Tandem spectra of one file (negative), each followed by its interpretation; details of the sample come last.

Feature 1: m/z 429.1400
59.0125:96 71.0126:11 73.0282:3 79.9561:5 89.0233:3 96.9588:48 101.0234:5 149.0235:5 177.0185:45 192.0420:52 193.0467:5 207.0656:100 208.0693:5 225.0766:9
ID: Ion C19H25O11-, likely [M-H]- of C19H26O11; structure open. Energy setting: 27.5.

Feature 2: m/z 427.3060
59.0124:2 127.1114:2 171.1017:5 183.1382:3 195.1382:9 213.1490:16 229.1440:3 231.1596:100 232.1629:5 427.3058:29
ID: Ion formula C24H43O6-; adduct and structure open. Energy setting: 27.5.

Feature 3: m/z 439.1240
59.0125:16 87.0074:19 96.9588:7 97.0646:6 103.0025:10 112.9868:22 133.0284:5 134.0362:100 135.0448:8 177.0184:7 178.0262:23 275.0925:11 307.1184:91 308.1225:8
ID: Tentative formulas, best first: C14H24N4O10P- 0.09. Energy setting: 27.5.

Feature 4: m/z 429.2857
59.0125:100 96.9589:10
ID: Tentative composition C23H41O7-. Energy setting: 27.5.

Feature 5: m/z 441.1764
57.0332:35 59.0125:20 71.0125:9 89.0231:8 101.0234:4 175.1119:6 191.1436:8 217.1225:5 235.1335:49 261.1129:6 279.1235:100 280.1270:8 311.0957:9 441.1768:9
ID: Ion C21H29O10-, likely [M-H]- of C21H30O10; structure open. Energy setting: 27.5.

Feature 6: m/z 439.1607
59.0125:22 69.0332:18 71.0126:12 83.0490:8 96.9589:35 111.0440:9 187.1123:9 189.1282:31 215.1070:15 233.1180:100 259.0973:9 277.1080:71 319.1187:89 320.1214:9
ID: Ion C21H27O10-, likely [M-H]- of C21H28O10; structure open. Class: Prenol lipids. Energy setting: 27.5.
Peak formulas, by exact mass: 319.1187 C17H19O6- (loss of C4H8O4) | 277.1080 C15H17O5- (loss of C6H10O5) | 259.0973 C15H15O4- (loss of C6H12O6) | 233.1180 C14H17O3- | 189.1282 C13H17O- | 187.1123 C13H15O-

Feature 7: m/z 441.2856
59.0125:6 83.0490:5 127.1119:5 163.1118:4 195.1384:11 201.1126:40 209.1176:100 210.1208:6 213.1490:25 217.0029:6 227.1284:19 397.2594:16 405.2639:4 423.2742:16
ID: Tentative composition C24H41O7-. Energy setting: 27.5.

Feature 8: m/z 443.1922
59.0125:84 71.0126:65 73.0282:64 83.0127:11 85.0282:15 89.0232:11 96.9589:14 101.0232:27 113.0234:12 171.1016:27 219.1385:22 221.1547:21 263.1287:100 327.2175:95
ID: Ion C21H31O10-, likely [M-H]- of C21H32O10; structure open. Energy setting: 27.5.

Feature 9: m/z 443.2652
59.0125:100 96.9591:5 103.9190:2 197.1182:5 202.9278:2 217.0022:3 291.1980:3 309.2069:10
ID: Tentative composition C23H39O8-. This spectrum alone may not be enough to confirm it. Energy setting: 27.5.

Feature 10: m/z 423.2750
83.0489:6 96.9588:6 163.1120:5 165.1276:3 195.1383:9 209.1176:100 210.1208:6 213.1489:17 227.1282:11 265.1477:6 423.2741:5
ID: Unassigned. Energy setting: 27.5.

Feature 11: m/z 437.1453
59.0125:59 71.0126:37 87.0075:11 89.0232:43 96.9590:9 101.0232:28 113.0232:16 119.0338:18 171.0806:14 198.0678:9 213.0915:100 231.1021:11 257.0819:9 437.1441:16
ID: Ion C21H25O10-, likely [M-H]- of C21H26O10; structure open. Energy setting: 27.5.

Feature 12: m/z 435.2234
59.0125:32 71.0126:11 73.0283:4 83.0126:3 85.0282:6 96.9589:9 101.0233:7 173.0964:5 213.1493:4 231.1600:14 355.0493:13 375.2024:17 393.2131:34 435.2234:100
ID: Tentative composition C20H35O10-. Energy setting: 27.5.

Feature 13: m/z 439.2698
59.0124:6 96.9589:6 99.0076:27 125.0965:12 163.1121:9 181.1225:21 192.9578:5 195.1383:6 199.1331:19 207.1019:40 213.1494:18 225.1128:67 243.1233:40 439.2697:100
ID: Tentative composition C24H39O7-. Energy setting: 27.5.

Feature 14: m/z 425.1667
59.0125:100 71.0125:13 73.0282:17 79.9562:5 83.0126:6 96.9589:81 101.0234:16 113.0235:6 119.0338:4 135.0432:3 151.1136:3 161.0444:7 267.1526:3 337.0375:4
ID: Ion C17H29O12-, likely [M-H]- of C17H30O12; structure open. Energy setting: 27.5.

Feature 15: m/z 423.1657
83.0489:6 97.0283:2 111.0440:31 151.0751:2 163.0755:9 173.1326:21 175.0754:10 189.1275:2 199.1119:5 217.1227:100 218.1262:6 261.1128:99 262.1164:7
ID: Ion formula C21H27O9-; adduct and structure open. Energy setting: 27.5.

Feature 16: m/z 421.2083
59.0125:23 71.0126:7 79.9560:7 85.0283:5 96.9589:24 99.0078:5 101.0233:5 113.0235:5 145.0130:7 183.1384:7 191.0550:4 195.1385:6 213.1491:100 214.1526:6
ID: Ion C19H33O10-, likely [M+HCOO]- of C18H32O8; structure open. Energy setting: 27.5.
Peak formulas, by exact mass: 213.1491 C12H21O3-

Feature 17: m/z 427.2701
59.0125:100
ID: Ion C23H39O7-, likely [M-H]- of C23H40O7; structure open. Energy setting: 27.5.

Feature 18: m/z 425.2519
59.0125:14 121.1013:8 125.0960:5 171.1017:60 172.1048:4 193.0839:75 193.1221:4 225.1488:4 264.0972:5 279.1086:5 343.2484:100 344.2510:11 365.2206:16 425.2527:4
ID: Not annotated. Energy setting: 27.5.

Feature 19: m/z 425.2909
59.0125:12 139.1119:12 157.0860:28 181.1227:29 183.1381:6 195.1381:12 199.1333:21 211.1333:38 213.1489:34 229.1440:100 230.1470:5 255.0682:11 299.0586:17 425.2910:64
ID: Tentative composition C24H41O6-. Energy setting: 27.5.

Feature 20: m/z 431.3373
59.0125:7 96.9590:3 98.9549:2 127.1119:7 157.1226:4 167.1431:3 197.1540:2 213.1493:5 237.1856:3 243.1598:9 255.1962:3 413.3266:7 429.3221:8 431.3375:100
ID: Losses from the precursor: H2O to 413.3266. Energy setting: 27.5.

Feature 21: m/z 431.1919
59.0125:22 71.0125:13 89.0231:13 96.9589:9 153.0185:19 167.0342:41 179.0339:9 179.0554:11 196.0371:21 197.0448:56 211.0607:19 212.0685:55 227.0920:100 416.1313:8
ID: Tentative composition C20H31O10-. Energy setting: 27.5.

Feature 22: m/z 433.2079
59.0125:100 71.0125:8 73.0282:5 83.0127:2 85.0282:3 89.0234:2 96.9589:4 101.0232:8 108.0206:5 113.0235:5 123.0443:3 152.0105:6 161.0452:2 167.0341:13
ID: Ion formula C20H33O10-; adduct and structure open. Energy setting: 27.5.

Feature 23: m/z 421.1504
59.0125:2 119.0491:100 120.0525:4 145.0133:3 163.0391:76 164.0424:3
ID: Tentative composition C21H25O9-. Energy setting: 27.5.

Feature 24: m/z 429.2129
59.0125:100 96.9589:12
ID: Ion C21H33O9-, likely [M-H]- of C21H34O9; structure open. Energy setting: 27.5.

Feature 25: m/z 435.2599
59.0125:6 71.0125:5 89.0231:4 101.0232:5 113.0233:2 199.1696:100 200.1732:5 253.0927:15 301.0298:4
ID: Tentative composition C21H39O9-. Energy setting: 27.5.

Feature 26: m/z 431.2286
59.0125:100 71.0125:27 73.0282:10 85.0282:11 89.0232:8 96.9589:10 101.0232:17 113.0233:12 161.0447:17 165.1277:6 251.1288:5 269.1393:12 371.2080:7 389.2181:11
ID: Tentative composition C21H35O9-. This spectrum alone may not be enough to confirm it. Energy setting: 27.5.

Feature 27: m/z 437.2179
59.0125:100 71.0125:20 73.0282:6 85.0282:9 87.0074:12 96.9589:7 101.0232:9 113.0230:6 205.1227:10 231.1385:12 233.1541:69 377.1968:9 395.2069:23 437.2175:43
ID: Ion C23H33O8-, likely [M-H]- of C23H34O8; structure open. Energy setting: 27.5.

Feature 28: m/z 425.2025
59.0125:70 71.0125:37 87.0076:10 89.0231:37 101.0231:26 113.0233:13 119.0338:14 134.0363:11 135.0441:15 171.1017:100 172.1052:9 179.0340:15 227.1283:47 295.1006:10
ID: Ion C18H33O11-, likely [M-H]- of C18H34O11; structure open. Energy setting: 27.5.

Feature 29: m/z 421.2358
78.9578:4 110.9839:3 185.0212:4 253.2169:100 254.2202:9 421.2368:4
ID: Tentative composition C20H38O7P-. This spectrum alone may not be enough to confirm it. Energy setting: 27.5.
Peak formulas, by exact mass: 421.2368 C20H38O7P- (precursor) | 253.2169 C16H29O2- (loss of C4H9O5P)

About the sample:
Study organism: Taraxacum mongolicum
Instrument: Q Exactive
Project: Reference metabolome of Taraxacum mongolicum, several tissues, redundant spectra removed
